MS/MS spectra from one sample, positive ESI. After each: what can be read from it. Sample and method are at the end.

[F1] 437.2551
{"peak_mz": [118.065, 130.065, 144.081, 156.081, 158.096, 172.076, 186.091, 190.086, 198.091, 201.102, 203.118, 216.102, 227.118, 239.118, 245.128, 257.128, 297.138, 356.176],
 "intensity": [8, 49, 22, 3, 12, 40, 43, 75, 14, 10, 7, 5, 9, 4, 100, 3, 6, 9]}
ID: Low-mass fragments fit 158.096 C11H12N+, 144.081 C10H10N+, 130.065 C9H8N+, 118.065 C8H8N+. Formula candidates: C25H33N4O3+ (97% of fragment height). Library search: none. It comes off at 298 s.

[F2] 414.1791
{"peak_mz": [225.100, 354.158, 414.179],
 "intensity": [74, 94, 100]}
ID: Best ion formula, uncertain: C23H25N3NaO3+. It comes off at 302 s.
Peak assignments: 414.179 precursor; 354.158 C21H21N3NaO+ loss of C2H4O2; 225.100 C12H14N2NaO+ loss of C11H11NO2

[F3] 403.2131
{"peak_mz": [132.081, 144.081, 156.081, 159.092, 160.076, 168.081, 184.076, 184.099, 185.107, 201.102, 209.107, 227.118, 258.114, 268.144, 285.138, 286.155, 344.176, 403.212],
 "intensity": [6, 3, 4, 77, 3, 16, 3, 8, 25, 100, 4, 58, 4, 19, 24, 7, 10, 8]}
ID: Low-mass fragments fit 159.092 C10H11N2+, 132.081 C9H10N+. Formula candidates: C24H27N4O2+ (97% of fragment height). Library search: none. It comes off at 314 s.

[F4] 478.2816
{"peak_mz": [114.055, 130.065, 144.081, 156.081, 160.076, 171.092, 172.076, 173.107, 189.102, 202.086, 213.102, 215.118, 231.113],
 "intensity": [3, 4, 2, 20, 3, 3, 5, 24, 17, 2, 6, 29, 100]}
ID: Best ion formula, uncertain: C27H36N5O3+. It comes off at 317 s.
Peak assignments: 231.113 C13H15N2O2+; 215.118 C13H15N2O+; 213.102 C13H13N2O+; 189.102 C11H13N2O+; 173.107 C11H13N2+; 172.076 C11H10NO+; 156.081 C11H10N+

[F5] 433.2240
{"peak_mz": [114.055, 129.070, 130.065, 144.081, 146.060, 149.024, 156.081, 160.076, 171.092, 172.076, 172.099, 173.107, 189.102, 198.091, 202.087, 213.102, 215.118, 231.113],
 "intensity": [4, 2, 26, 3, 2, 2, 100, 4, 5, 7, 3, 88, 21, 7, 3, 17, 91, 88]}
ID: Best ion formula, uncertain: C25H29N4O3+. It comes off at 321 s.
Peak assignments: 231.113 C13H15N2O2+; 215.118 C13H15N2O+; 213.102 C13H13N2O+; 198.091 C13H12NO+; 189.102 C11H13N2O+; 173.107 C11H13N2+; 172.076 C11H10NO+; 171.092 C11H11N2+; 160.076 C10H10NO+; 156.081 C11H10N+; 130.065 C9H8N+

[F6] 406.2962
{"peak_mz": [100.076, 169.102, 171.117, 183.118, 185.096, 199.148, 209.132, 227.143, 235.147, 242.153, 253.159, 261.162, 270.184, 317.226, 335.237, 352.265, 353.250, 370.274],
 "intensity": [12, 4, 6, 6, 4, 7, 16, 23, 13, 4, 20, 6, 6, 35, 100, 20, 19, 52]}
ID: C24H40NO4+; most likely C24H39NO4 as [M+H]+. No structure assigned. Likely class: Steroids and steroid derivatives. It comes off at 325 s.
Candidates for C24H39NO4 [M+H]+, with the chance of each: CC(CCC(N)=O)C1CCC2C3C(=O)CC4CC(O)CCC4(C)C3CC(O)C12C (in silico), p=0.15; none of these, p=0.85
Peak assignments: 370.274 C24H36NO2+ loss of 2 H2O; 353.250 C24H33O2+ loss of 2 H2O + NH3; 352.265 C24H34NO+ loss of 3 H2O; 335.237 C24H31O+ loss of H9NO3; 317.226 C24H29+ loss of H11NO4; 209.132 C16H17+ loss of C8H23NO4; 199.148 C15H19+; 185.096 C13H13O+; 183.118 C14H15+; 171.117 C13H15+; 169.102 C13H13+; 100.076 C5H10NO+

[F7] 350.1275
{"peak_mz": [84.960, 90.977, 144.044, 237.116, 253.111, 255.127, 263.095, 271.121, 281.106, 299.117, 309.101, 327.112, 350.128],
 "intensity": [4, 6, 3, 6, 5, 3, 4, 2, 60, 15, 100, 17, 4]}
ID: Formula candidates: C14H24NO7S+ (71% of fragment height). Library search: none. It comes off at 331 s.

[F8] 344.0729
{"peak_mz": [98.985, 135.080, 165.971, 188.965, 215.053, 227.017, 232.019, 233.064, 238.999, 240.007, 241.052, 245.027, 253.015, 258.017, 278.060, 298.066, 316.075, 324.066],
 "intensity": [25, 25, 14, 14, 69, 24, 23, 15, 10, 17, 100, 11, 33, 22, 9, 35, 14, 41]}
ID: No formula scored well. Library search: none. It comes off at 331 s.

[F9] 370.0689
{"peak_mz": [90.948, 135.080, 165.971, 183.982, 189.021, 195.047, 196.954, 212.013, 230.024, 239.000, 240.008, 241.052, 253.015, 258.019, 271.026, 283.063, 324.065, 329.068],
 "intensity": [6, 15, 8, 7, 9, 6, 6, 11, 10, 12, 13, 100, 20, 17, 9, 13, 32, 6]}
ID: Likely iron adduct ion: FeC15H22O7+. It comes off at 332 s.

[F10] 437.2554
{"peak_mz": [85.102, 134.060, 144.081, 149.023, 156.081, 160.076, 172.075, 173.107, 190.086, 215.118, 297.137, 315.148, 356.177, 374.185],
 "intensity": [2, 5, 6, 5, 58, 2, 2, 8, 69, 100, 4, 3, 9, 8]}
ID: Low-mass fragments fit 173.107 C11H13N2+, 156.081 C11H10N+, 144.081 C10H10N+. Formula candidates: C25H33N4O3+ (93% of fragment height). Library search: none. It comes off at 334 s.

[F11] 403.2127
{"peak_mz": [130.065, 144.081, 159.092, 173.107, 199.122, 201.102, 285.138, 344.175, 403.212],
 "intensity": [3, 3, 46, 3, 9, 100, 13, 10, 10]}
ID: Best ion formula, uncertain: C24H27N4O2+. It comes off at 336 s.
Candidates for C24H26N4O2 [M+H]+, with the chance of each: CC(=O)NCCc1c(-c2[nH]c3ccccc3c2CCNC(C)=O)[nH]c2ccccc12, p=0.13; none of these, p=0.87
Peak assignments: 403.212 precursor; 344.175 C22H22N3O+ loss of C2H5NO; 285.138 C20H17N2+ loss of C4H10N2O2; 201.102 C12H13N2O+; 199.122 C13H15N2+; 159.092 C10H11N2+

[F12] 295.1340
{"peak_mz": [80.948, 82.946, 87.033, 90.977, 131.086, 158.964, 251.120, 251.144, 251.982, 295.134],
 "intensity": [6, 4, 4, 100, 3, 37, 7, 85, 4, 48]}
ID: Ion formula C14H24NaO3S+; adduct and structure open. This ion alone may not settle the call. Much of the strong signal is not assigned to this ion. It comes off at 374 s.

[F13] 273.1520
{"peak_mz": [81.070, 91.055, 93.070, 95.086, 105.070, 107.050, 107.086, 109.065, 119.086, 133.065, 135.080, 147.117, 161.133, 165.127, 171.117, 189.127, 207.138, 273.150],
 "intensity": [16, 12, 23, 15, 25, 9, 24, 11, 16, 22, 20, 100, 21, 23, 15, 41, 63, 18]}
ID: Best ion formula, uncertain: C14H25O3S+. It comes off at 374 s.
Peak assignments: 273.150 precursor; 207.138 C13H19O2+ loss of CH6OS; 189.127 C13H17O+ loss of CH8O2S; 171.117 C13H15+ loss of CH10O3S; 165.127 C11H17O+ loss of C3H8O2S; 161.133 C12H17+ loss of C2H8O3S; 147.117 C11H15+ loss of C3H10O3S; 135.080 C9H11O+ loss of C5H14O2S; 133.065 C9H9O+ loss of C5H16O2S; 119.086 C9H11+ loss of C5H14O3S; 109.065 C7H9O+ loss of C7H16O2S; 107.086 C8H11+ loss of C6H14O3S; 107.050 C7H7O+ loss of C7H18O2S; 105.070 C8H9+ loss of C6H16O3S; 95.086 C7H11+ loss of C7H14O3S; 93.070 C7H9+ loss of C7H16O3S; 91.055 C7H7+ loss of C7H18O3S; 81.070 C6H9+ loss of C8H16O3S

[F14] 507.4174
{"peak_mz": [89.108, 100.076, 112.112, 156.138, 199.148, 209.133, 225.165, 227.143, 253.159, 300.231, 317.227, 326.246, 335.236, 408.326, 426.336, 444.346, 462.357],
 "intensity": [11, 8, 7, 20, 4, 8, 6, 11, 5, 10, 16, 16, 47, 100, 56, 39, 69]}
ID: Best ion formula, uncertain: C30H55N2O4+. It comes off at 377 s.
Peak assignments: 462.357 C28H48NO4+ loss of C2H7N; 444.346 C28H46NO3+ loss of C2H9NO; 426.336 C28H44NO2+ loss of C2H11NO2; 408.326 C28H42NO+ loss of C2H13NO3; 253.159 C18H21O+; 227.143 C16H19O+; 225.165 C17H21+; 209.133 C16H17+; 199.148 C15H19+; 156.138 C9H18NO+; 112.112 C7H14N+; 100.076 C5H10NO+; 89.108 C4H13N2+

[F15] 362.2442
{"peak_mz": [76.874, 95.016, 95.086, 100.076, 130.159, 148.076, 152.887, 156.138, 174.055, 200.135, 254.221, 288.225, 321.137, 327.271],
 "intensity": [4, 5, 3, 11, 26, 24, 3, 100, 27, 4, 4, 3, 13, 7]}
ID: Best ion formula, uncertain: C20H32N3O3+. It comes off at 381 s.
Peak assignments: 174.055 C10H8NO2+ loss of C10H24N2O; 156.138 C9H18NO+; 148.076 C9H10NO+; 130.159 C8H20N+; 100.076 C5H10NO+

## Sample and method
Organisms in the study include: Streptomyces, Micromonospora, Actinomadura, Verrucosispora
Instrument: Q Exactive
Preparation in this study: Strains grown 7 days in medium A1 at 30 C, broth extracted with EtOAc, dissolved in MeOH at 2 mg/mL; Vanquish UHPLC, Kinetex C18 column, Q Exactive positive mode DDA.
Strain: PTE-053
Medium: medium A1
Extract: ethyl acetate
Time: 7 days
Method: Q Exactive, C18, positive mode
Material: bacterial culture crude extract
Project: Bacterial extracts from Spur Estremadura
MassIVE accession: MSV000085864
